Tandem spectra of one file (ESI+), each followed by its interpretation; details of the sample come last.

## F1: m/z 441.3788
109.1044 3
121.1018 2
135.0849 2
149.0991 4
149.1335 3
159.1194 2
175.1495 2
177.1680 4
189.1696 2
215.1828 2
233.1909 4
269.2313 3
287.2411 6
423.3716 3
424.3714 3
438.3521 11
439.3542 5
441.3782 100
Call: Ion formula probably C30H49O2+. A better scan would help confirm this. RT 534 s.

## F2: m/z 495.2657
101.0610 6
133.1042 5
188.0747 5
307.1191 5
335.1703 10
363.1760 8
365.2032 8
383.1355 11
385.1551 15 C22H26O4P+
393.1943 4
419.2381 6 C24H36O4P+ loss of C6H4
439.1996 20 C26H32O4P+ loss of C4H8
440.2050 15
441.2185 45 C26H34O4P+ loss of C4H6
442.2211 11
493.2624 6
493.3415 23
495.2675 100 C30H40O4P+ (precursor)
Call: Ion formula probably C30H40O4P+. A better scan would help confirm this. RT 484 s.
Chance of each structure for C30H39O4P [M+H]+: tris(4-tert-butylphenyl) phosphate, CC(C)(C)c1ccc(OP(=O)(Oc2ccc(C(C)(C)C)cc2)Oc2ccc(C(C)(C)C)cc2)cc1 (0.25); tris[4-(2-methylpropyl)phenyl] phosphate, CC(C)Cc1ccc(OP(=O)(Oc2ccc(CC(C)C)cc2)Oc2ccc(CC(C)C)cc2)cc1 (0.09); Tris(tert-butylphenyl) phosphate, CC(C)(C)c1ccccc1OP(=O)(Oc1ccccc1C(C)(C)C)Oc1ccccc1C(C)(C)C (0.04); none of these (0.62)

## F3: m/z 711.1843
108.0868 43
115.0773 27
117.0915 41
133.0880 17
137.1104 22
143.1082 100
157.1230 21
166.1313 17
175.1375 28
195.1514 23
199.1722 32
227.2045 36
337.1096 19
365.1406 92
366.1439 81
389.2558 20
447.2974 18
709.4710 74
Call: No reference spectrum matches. Formula: undetermined. RT 544 s.

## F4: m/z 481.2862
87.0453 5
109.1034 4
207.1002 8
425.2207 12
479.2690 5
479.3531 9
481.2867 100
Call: Ion formula probably C32H37N2O2+. A better scan would help confirm this. RT 496 s.

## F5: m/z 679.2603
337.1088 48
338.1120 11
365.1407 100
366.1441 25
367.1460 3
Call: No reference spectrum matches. Candidate ion formulas, none certain: C33H43O15+ (93% of fragment height); C31H44NaO15+ (93% of fragment height). RT 550 s.

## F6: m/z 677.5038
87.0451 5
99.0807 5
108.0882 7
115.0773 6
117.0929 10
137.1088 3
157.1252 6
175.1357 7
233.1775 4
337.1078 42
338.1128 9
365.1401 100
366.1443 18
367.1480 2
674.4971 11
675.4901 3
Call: Ion formula probably C37H70N2NaO7+. A better scan would help confirm this. RT 543 s.

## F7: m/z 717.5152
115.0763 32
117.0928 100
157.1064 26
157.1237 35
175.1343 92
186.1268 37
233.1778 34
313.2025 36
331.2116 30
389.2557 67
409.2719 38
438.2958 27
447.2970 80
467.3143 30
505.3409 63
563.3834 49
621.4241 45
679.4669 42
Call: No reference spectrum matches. Formula: undetermined. By mass alone: 117.0928 C6H13O2+. RT 552 s.

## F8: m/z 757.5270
117.0927 3 C6H13O2+
157.1048 1
175.1344 4
184.0752 4
186.1275 3
233.1794 3
313.2014 1
331.2091 1
389.2549 3
445.2449 2
447.2992 3
505.3390 4
563.3807 3
564.3860 1
621.4260 3
679.4653 2
737.5099 1
757.5277 100 C42H75N2NaO6P+ (precursor)
Call: Ion formula probably C42H75N2NaO6P+. Another ion of the same compound would help confirm this. RT 563 s.

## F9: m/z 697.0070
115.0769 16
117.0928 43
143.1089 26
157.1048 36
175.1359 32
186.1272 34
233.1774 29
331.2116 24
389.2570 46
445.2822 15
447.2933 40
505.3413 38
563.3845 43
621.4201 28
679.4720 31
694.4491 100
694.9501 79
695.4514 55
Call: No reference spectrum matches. Formula: undetermined. By mass alone: 117.0928 C6H13O2+, 115.0769 C6H11O2+. RT 544 s.

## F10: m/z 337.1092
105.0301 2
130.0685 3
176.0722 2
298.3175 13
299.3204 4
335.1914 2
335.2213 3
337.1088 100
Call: Ion formula probably C18H18NaO5+. A better scan would help confirm this. RT 545 s.

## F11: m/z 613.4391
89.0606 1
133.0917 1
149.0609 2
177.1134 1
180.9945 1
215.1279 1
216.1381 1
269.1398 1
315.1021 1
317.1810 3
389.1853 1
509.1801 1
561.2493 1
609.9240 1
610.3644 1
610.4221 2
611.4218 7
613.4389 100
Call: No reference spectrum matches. Formula: undetermined. By mass alone: 89.0606 C4H9O2+. RT 500 s.

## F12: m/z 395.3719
81.0705 19 C6H9+
95.0866 18 C7H11+
105.0708 20 C8H9+
107.0866 14 C8H11+
109.1028 15 C8H13+
131.0872 31 C10H11+
133.1025 41 C10H13+
145.1032 86
147.1185 40 C11H15+
157.1044 23
159.1190 100
161.1331 21 C12H17+
173.1345 27 C13H17+
185.1343 16 C14H17+
199.1498 31 C15H19+
213.1666 18
393.3049 14
395.3719 78 C29H47+ (precursor)
Call: C29H47+; most likely C29H50O2 as [M+H-2H2O]+. No structure assigned. Class: Steroids and steroid derivatives. RT 554 s.

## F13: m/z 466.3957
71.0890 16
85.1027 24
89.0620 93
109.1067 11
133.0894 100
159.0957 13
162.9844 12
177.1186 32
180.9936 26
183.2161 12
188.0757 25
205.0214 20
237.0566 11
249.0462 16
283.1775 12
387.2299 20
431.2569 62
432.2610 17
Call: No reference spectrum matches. Formula: undetermined. By mass alone: 85.1027 C6H13+. RT 454 s.

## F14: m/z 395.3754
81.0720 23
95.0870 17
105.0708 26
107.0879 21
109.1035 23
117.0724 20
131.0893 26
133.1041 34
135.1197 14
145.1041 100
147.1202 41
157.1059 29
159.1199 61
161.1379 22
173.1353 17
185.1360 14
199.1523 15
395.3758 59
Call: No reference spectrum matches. Formula: undetermined. By mass alone: 95.0870 C7H11+. RT 469 s.

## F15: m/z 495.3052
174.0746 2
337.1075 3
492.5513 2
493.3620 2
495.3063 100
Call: Composition C29H45NaO3P+; not identified further. Another ion of the same compound would help confirm this. RT 559 s.

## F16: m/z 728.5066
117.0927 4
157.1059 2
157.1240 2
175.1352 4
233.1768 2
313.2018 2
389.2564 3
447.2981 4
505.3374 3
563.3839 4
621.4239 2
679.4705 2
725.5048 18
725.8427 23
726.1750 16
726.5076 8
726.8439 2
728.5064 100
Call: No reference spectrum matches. Formula: undetermined. By mass alone: 157.1240 C9H17O2+, 117.0927 C6H13O2+. RT 552 s.

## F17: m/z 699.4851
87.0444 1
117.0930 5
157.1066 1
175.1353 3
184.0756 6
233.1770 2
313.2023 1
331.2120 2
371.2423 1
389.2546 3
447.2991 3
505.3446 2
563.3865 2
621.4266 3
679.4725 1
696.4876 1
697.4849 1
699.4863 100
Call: Tentatively the lipid PC 30:4 (C38H68NO8P, [M+H]+). What was isolated is the M+1 isotope of that ion. RT 542 s.

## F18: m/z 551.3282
133.0889 1
149.0610 1
215.1321 1
337.1074 1
393.1992 1 C24H26FN2O2+
421.1881 1
449.2592 8
450.2587 2 C32H33FN+
451.2772 5
452.2703 1
477.2544 11 C29H34FN2O3+ loss of C4H10O
478.2558 2
479.2621 1
493.2477 2 C29H34FN2O4+ loss of C4H10
495.2642 5 C29H36FN2O4+ loss of C4H8
496.2646 2
549.3105 6
551.3284 100 C33H44FN2O4+ (precursor)
Call: C33H44FN2O4+; most likely C33H43FN2O4 as [M+H]+. No structure assigned. A better scan would help confirm this. RT 506 s.
Chance of each structure for C33H43FN2O4 [M+H]+: Cc1nc2c(cc(C3CCC(C)(C)CC3)n2C)c(-c2cc(F)c3c(c2C)CCCO3)c1C(OC(C)(C)C)C(=O)O (0.27); none of these (0.73)

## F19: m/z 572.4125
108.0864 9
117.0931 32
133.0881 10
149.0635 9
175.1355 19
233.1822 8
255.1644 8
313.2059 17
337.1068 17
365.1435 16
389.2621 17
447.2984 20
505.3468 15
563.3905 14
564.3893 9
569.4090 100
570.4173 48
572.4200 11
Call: Ion formula probably C31H58NO8+. This spectrum alone may not be enough to confirm it. Much of the strong signal is not assigned to this ion. RT 491 s.

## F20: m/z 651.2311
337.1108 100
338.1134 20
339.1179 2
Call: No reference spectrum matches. Candidate ion formulas, none certain: C31H39O15+ (73% of fragment height). RT 507 s.

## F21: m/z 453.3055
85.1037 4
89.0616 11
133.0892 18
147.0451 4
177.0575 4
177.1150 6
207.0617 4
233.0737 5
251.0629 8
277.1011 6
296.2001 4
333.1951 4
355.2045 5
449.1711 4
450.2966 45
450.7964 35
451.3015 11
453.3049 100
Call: Ion formula probably C22H45O9+. This spectrum alone may not be enough to confirm it. RT 435 s.

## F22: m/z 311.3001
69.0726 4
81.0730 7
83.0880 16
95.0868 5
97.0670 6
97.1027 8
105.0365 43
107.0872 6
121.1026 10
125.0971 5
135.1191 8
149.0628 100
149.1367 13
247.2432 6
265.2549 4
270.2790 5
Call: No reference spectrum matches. Formula: undetermined. By mass alone: 107.0872 C8H11+, 97.1027 C7H13+, 95.0868 C7H11+. RT 507 s.

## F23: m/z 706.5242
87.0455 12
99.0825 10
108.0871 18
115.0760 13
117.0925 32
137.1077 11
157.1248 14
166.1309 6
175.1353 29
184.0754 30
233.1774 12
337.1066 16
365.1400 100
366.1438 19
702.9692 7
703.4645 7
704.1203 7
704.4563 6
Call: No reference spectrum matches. Formula: undetermined. By mass alone: 117.0925 C6H13O2+, 87.0455 C4H7O2+. RT 553 s.

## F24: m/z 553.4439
85.1043 16
87.0458 6 C4H7O2+
89.0615 73
104.1097 6
127.1514 7
133.0892 100
134.0939 9
149.0627 6
177.1177 37
184.0774 26 C12H10NO+
221.1431 6
327.2143 6 C13H31N2O7+
333.1977 8
371.2377 6 C15H35N2O8+
375.2089 7
384.2519 9
527.8276 5
551.3694 52
Call: Ion formula probably C28H61N2O8+. Another ion of the same compound would help confirm this. RT 438 s.

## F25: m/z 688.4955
108.0875 15
115.0773 21
117.0921 100 C6H13O2+
157.1256 14
175.1347 71 C9H19O3+
186.1283 22 C13H16N+
233.1766 33 C12H25O4+
313.2020 29 C17H29O5+
331.2135 26 C17H31O6+
389.2565 50 C20H37O7+
447.2978 55 C23H43O8+
505.3367 43 C26H49O9+
563.3834 40 C29H55O10+
621.4209 26
679.4678 21
685.4918 47
686.4675 19
686.5054 24
Call: Ion formula probably C37H70NO10+. Another ion of the same compound would help confirm this. RT 540 s.

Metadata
Source: Homo sapiens
MS platform: maXis
Study design: Untargeted metabolomics of late preterm infants sampled at three body sites: skin, oral cavity and stool. The design compares the metabolite profiles of the body sites, with solvent and swab blanks and standard mixes as controls.
Preparation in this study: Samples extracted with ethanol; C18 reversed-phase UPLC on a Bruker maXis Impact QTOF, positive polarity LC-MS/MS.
Sample metadata: clinical group: healthy late preterm infant; material: feces; method: C18 RP-UPLC maXis Impact positive mode
